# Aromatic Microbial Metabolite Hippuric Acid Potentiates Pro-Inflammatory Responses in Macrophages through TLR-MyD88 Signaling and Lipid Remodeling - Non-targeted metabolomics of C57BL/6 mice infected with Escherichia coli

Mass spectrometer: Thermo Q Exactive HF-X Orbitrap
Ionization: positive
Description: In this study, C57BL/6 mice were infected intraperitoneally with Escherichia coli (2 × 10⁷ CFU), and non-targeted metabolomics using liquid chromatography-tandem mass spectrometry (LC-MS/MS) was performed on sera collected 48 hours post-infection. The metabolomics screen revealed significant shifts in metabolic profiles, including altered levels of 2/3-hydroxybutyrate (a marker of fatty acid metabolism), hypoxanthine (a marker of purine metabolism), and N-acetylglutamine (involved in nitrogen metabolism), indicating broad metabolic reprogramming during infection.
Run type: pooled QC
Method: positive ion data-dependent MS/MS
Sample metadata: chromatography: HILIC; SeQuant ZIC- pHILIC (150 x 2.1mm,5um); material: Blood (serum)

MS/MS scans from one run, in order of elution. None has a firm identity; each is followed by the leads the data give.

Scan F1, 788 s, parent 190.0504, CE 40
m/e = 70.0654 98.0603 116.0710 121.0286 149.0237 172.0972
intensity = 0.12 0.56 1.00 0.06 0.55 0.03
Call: Ion formula probably C10H8NO3+. The spectrum may be mixed.

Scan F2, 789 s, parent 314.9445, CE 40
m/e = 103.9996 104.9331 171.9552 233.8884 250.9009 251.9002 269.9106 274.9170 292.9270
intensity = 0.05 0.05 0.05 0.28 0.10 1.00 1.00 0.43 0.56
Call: Reads as inorganic or metal-containing ion.

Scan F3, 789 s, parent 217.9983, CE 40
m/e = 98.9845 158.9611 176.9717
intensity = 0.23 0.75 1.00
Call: Ion formula probably C3H10NO6P2+. Class: Organic phosphonic acids and derivatives.
Peak formulas, by exact mass: 158.9611: CH5O5P2+ | 176.9717: CH7O6P2+
